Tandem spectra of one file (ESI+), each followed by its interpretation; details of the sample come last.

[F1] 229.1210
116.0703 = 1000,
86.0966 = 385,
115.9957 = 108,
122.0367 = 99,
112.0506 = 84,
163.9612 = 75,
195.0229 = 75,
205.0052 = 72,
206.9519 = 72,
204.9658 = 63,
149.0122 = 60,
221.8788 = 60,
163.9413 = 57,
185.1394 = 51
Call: Small ions: 86.0966 C5H12N+. Commonly read as 86.0966 (leucine or isoleucine immonium), though other structures fit. No confident formula. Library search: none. Observed at 107 s.

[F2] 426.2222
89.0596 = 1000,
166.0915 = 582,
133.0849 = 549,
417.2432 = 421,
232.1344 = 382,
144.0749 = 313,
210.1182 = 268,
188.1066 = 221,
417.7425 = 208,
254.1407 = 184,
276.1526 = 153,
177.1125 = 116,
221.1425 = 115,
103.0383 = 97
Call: Small ions: 103.0383 C4H7O3+, 89.0596 C4H9O2+. Commonly read as 89.0596 (polyethylene glycol unit), though other structures fit. No confident formula. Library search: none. Observed at 197 s.

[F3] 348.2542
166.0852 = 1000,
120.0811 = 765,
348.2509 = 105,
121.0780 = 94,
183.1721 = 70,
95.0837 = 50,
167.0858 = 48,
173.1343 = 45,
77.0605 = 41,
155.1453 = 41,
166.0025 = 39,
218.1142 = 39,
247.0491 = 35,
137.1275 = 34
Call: Ion formula probably C21H34NO3+. May be an in-source fragment. Observed at 381 s.

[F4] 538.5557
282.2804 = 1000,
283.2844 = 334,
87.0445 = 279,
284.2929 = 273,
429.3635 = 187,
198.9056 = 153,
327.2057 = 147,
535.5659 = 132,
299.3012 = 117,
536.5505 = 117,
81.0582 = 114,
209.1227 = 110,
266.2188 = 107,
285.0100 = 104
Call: Peaks explained: 284.2929 C18H38NO+, 282.2804 C18H36NO+, 87.0445 C4H7O2+. Ion formula probably C35H72NO2+. Observed at 560 s.

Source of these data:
Organism: Homo sapiens
Acquired on: maXis impact HD
Run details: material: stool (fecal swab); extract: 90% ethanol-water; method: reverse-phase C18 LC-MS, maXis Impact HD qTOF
Project: American Gut Phase 1 - Metabolomics
